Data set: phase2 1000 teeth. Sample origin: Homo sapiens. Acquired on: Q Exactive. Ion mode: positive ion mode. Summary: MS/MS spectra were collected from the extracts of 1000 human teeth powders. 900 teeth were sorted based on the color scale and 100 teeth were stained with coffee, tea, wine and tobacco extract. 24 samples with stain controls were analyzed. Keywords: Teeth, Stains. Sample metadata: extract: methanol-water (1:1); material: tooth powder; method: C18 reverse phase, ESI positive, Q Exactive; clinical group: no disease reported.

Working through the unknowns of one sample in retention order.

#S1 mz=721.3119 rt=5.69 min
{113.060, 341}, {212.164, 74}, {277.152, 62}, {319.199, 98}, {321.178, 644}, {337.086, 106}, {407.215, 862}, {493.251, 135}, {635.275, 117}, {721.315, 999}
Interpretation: Ranked ion formulas (unconfirmed): C30H49N4O16+ 0.13.

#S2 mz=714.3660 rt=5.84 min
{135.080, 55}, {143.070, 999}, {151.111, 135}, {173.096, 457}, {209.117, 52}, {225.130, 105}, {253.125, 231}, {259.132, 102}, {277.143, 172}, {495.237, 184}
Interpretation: Ranked ion formulas (unconfirmed): C39H56NO9S+ 0.40.

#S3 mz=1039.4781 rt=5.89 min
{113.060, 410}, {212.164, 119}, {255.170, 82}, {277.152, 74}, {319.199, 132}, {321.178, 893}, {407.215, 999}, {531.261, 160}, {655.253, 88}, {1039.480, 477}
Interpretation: Fragments with one fitting formula: 113.060 C6H9O2+.

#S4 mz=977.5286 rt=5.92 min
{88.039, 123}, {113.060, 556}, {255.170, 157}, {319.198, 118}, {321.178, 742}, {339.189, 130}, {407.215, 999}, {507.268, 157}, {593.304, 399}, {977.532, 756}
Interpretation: Fragments with one fitting formula: 113.060 C6H9O2+, 88.039 C3H6NO2+.

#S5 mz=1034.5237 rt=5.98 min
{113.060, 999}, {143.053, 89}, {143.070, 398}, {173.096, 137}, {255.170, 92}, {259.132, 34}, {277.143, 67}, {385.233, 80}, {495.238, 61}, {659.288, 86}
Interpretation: Fragments with one fitting formula: 143.070 C7H11O3+, 113.060 C6H9O2+.

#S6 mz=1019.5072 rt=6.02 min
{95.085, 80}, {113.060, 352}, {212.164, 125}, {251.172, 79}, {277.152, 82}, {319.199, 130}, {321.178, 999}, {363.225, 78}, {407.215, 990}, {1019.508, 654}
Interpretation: Ion formula probably C58H76NaO14+. This ion alone may not settle the call. Some main peaks are unassigned, so the spectrum may be mixed.

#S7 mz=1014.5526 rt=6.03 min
{95.085, 66} = C7H11+, {113.060, 999} = C6H9O2+, {123.080, 103} = C8H11O+, {143.070, 421} = C7H11O3+, {151.075, 69} = C9H11O2+, {173.096, 108} = C12H13O+, {213.112, 161} = C11H17O4+, {255.170, 237}, {277.143, 82} = C16H21O4+, {385.233, 514}
Interpretation: Likely formula C29H38O7 ([2M+NH4]+, ion C58H80NO14+). Class: Benzene and substituted derivatives. This ion alone may not settle the call.

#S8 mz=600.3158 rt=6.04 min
{143.070, 999} = C7H11O3+, {145.086, 57} = C7H13O3+, {173.096, 456} = C12H13O+, {191.107, 57} = C12H15O2+, {213.112, 155} = C11H17O4+, {256.235, 57}, {259.133, 58} = C16H19O3+, {277.143, 127} = C16H21O4+, {305.153, 55} = C21H21O2+, {532.264, 78}
Interpretation: Ion formula probably C33H46NO9+.

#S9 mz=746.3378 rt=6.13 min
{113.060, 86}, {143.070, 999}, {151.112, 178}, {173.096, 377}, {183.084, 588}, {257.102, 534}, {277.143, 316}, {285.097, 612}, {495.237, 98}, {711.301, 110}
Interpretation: Precursor loses H2O + NH3 to 711.301. Fragments with one fitting formula: 151.112 C10H15O+, 143.070 C7H11O3+, 113.060 C6H9O2+.

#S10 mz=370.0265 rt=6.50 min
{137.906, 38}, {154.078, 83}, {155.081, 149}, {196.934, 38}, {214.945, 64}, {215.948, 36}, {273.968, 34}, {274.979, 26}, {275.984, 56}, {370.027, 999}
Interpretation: Likely inorganic or metal-containing ion.

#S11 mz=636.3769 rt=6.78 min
{87.044, 23}, {113.060, 999} = C6H9O2+, {115.075, 29}, {117.091, 43} = C6H13O2+, {165.021, 64}, {175.133, 28}, {335.219, 34}, {336.222, 25}, {371.024, 198}, {372.027, 184}
Interpretation: Ion formula probably C34H54NO10+. A better scan would help confirm this.

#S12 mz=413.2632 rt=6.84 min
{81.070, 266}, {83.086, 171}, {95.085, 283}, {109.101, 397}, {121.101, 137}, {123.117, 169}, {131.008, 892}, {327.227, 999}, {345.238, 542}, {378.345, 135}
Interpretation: Fragments with one fitting formula: 123.117 C9H15+, 121.101 C9H13+, 109.101 C8H13+, 95.085 C7H11+, 83.086 C6H11+, 81.070 C6H9+.

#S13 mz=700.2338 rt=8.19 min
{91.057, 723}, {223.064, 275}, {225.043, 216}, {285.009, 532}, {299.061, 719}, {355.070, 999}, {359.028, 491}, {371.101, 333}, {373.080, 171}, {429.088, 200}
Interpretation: Likely siloxane background ion.
